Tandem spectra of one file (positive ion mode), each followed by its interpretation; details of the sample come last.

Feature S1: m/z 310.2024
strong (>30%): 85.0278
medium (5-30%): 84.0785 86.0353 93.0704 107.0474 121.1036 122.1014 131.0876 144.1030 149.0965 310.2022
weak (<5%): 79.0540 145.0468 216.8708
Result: Composition C17H28NO4+; not identified further. A better scan would help confirm this. Confidence 0.98. Eluted at 4.1 min.
Peak assignments: 79.0540: C6H7+ | 85.0278: C4H5O2+ | 93.0704: C7H9+ | 149.0965: C10H13O+ | 310.2022: C17H28NO4+ (precursor)

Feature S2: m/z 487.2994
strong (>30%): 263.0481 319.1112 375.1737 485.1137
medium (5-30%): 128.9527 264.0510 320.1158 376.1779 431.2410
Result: Tentative composition C29H44O4P+. A better scan would help confirm this. Eluted at 7.8 min.

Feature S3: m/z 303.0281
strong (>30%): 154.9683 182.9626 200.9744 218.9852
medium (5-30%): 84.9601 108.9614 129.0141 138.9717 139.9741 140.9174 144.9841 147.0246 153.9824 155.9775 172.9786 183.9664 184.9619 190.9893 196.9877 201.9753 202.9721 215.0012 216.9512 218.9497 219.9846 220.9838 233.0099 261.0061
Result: Reads as inorganic or metal-containing ion. Confidence 0.80. Eluted at 0.2 min.

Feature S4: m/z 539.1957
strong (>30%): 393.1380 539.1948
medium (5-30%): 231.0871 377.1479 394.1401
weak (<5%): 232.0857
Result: Tentative formulas, best first: C29H32ClN2O6+ 0.08. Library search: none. Eluted at 0.5 min.

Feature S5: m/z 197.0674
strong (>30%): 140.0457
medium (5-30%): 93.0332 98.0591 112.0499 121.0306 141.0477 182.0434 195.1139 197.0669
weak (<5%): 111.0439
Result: Tentatively 1,7-dimethyluric acid, Cn1c(=O)[nH]c2[nH]c(=O)n(C)c2c1=O (C7H8N4O3, [M+H]+). Likely class: Imidazopyrimidines. Confidence 0.62. Eluted at 0.9 min.
Chance of each structure for C7H8N4O3 [M+H]+: 1,7-dimethyluric acid, Cn1c(=O)[nH]c2[nH]c(=O)n(C)c2c1=O: 62% | 1,3-dimethyluric acid, Cn1c(=O)c2[nH]c(=O)[nH]c2n(C)c1=O: 4% | other: 34%
Peak assignments: 112.0499: C4H6N3O+ | 140.0457: C5H6N3O2+ | 182.0434: C6H6N4O3+• | 197.0669: C7H9N4O3+ (precursor)

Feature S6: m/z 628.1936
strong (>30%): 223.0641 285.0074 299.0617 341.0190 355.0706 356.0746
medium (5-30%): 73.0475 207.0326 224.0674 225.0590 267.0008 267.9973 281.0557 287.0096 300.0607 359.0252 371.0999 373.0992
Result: Reads as siloxane background ion. Confidence 0.95. Eluted at 9.1 min.

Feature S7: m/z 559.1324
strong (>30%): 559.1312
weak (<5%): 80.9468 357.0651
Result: Reads as siloxane background ion. A better scan would help confirm this. Confidence 0.93. Eluted at 8.5 min.

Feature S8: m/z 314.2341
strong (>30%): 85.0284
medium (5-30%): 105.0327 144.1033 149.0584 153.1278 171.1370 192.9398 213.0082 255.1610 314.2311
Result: Composition C17H32NO4+; not identified further. A better scan would help confirm this. Confidence 0.95. Eluted at 4.6 min.
Peak assignments: 85.0284: C4H5O2+ | 105.0327: C7H5O+ | 153.1278: C10H17O+ | 314.2311: C17H32NO4+ (precursor)

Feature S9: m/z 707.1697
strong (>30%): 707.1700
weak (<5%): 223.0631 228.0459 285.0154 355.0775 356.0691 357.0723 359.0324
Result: Reads as siloxane background ion. A better scan would help confirm this. Confidence 0.93. Eluted at 9.6 min.

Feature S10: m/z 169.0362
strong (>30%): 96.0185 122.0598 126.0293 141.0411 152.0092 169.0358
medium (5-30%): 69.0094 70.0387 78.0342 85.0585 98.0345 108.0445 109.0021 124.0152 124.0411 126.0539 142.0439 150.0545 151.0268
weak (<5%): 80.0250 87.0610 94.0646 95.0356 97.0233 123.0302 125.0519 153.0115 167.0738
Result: Tentatively Uric acid, O=c1[nH]c(=O)c2[nH]c(O)nc2[nH]1 (C5H4N4O3, [M+H]+). A better scan would help confirm this. Confidence 0.58. Eluted at 0.3 min.
Chance of each structure for C5H4N4O3 [M+H]+: Uric acid, O=c1[nH]c(=O)c2[nH]c(O)nc2[nH]1: 58% | 2,4-dihydro-1H-pyrazolo[4,3-d]pyrimidine-3,5,7-trione, O=c1[nH]c(=O)c2[nH][nH]c(=O)c2[nH]1: 8% | 7-hydroxy-3,9-dihydropurine-2,8-dione, O=c1ncc2c([nH]1)[nH]c(=O)n2O: 6% | 3-hydroxy-7,9-dihydropurine-2,8-dione, O=c1[nH]c2cnc(=O)n(O)c2[nH]1: 6% | (2,4,6-trioxo-1,3-diazinan-5-yl)cyanamide, N#CNC1C(=O)NC(=O)NC1=O: 4% | other: 18%
Peak assignments: 80.0250: C3H2N3+ | 96.0185: C3H2N3O+ | 98.0345: C3H4N3O+ | 124.0152: C4H2N3O2+ | 126.0293: C4H4N3O2+ | 141.0411: C4H5N4O2+ | 169.0358: C5H5N4O3+ (precursor)

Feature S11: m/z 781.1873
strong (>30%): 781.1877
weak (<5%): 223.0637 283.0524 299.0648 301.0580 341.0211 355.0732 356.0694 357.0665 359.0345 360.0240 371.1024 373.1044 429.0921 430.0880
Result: Reads as siloxane background ion. A better scan would help confirm this. Confidence 0.93. Eluted at 10.1 min.

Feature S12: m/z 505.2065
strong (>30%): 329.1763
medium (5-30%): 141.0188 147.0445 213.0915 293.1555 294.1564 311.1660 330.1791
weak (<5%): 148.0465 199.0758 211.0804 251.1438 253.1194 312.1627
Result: Likely formula C26H32O10 ([M+H]+, ion C26H33O10+). Eluted at 3.9 min.

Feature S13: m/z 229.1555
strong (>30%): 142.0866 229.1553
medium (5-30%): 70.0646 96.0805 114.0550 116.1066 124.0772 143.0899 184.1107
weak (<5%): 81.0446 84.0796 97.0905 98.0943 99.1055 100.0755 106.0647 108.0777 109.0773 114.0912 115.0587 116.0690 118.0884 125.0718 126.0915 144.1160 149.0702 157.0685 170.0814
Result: Tentatively Tmap, CC(C(=O)N1CCCC1C(=O)[O-])[N+](C)(C)C (C11H21N2O3, [M]+). Confidence 0.66. Eluted at 0.3 min.
Chance of each structure: Tmap, CC(C(=O)N1CCCC1C(=O)[O-])[N+](C)(C)C as [M]+: 66% | C[N+](C)(C)CCC(=O)N1CCCC1C(=O)O as [M]+ (in silico): 3% | other: 31%
Peak assignments: 70.0646: C4H8N+ | 96.0805: C6H10N+ | 114.0550: C5H8NO2+ | 114.0912: C6H12NO+ | 116.1066: C6H14NO+ | 142.0866: C7H12NO2+ | 170.0814: C8H12NO3+ | 229.1553: C11H21N2O3+ (precursor)

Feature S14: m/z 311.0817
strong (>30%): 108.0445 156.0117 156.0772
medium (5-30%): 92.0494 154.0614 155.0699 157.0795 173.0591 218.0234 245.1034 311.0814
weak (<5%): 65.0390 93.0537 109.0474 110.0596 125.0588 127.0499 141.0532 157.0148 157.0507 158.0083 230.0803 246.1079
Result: [M+H]+ of C12H14N4O4S, probably Sulfadimethoxine, COc1cc(NS(=O)(=O)c2ccc(N)cc2)nc(OC)n1. Confidence 0.79. Eluted at 3.9 min.
Chance of each structure for C12H14N4O4S [M+H]+: Sulfadimethoxine, COc1cc(NS(=O)(=O)c2ccc(N)cc2)nc(OC)n1: 79% | sulphamoprine, COc1cc(OC)nc(NS(=O)(=O)c2ccc(N)cc2)n1: 9% | Sulfadoxine, COc1ncnc(NS(=O)(=O)c2ccc(N)cc2)c1OC: 5% | other: 7%
Peak assignments: 92.0494: C6H6N+ (*c1ccc(N)cc1) | 108.0445: C6H6NO+ | 154.0614: C6H8N3O2+ (*Nc1cc(OC)nc(OC)n1) | 155.0699: C8H11O3+ | 156.0117: C6H6NO2S+ (*S(=O)(=O)c1ccc(N)cc1) | 156.0772: C6H10N3O2+ (*Nc1cc(OC)nc(OC)n1) | 218.0234: C6H8N3O4S+ (*S(=O)(=O)Nc1cc(OC)nc(OC)n1) | 245.1034: C12H13N4O2+ | 311.0814: C12H15N4O4S+ (precursor)

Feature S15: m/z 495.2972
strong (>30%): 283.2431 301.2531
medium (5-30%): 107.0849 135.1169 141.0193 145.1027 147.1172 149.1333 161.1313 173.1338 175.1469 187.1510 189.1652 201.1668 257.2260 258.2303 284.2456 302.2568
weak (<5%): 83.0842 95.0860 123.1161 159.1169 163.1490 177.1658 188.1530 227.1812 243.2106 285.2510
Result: Tentative composition C27H43O8+. This ion alone may not settle the call. Confidence 0.55. Eluted at 5.2 min.
Peak assignments: 107.0849: C8H11+ | 135.1169: C10H15+ | 141.0193: C6H5O4+ | 147.1172: C11H15+ | 149.1333: C11H17+ | 163.1490: C12H19+ | 257.2260: C19H29+ | 283.2431: C21H31+ | 301.2531: C21H33O+

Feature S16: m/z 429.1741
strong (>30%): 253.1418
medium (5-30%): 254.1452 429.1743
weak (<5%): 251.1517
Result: Likely formula C18H30O10 ([M+Na]+, ion C18H30NaO10+). A better scan would help confirm this. Confidence 0.89. Eluted at 3.6 min.
Peak assignments: 253.1418: C12H22NaO4+ | 429.1743: C18H30NaO10+ (precursor)

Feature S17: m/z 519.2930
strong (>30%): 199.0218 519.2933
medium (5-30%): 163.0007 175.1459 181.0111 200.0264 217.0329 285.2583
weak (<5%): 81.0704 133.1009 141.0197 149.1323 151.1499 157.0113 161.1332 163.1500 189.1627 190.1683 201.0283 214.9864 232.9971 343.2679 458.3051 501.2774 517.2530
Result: [M+Na]+ of C27H44O8; probably Pregnanediol glucuronide, CC(O)C1CCC2C3CCC4CC(OC5OC(C(=O)O)C(O)C(O)C5O)CCC4(C)C3CCC12C or a near isomer. Likely class: Steroids and steroid derivatives. Confidence 0.72. Eluted at 5.1 min.
Chance of each structure for C27H44O8 [M+Na]+: Pregnanediol glucuronide, CC(O)C1CCC2C3CCC4CC(OC5OC(C(=O)O)C(O)C(O)C5O)CCC4(C)C3CCC12C: 72% | other: 28%
Peak assignments: 163.0007: C6H4NaO4+ | 181.0111: C6H6NaO5+ | 199.0218: C6H8NaO6+ | 217.0329: C6H10NaO7+ | 285.2583: C21H33+ | 519.2933: C27H44NaO8+ (precursor)

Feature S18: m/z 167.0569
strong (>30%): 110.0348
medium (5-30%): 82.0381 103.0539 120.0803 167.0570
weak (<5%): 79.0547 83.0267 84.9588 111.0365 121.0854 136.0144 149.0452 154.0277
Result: [M+H]+ of C6H6N4O2, probably 1-Methylxanthine, Cn1c(=O)[nH]c2nc[nH]c2c1=O. Confidence 0.82. Eluted at 0.5 min.
Chance of each structure for C6H6N4O2 [M+H]+: 1-Methylxanthine, Cn1c(=O)[nH]c2nc[nH]c2c1=O: 82% | other: 18%
Peak assignments: 110.0348: C4H4N3O+ | 149.0452: C6H5N4O+ | 167.0570: C6H7N4O2+ (precursor)

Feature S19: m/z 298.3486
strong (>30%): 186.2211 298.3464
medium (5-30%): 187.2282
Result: Tentative composition C20H44N+. Confidence 0.72. Eluted at 6.6 min.
Peak assignments: 186.2211: C12H28N+ | 298.3464: C20H44N+ (precursor)

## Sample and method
Organism or sample type: Homo sapiens
Mass spectrometer: maXis
Method: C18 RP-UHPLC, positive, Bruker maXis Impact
Clinical group: pregnant
Treatment: after probiotic supplement
Material: urine
Data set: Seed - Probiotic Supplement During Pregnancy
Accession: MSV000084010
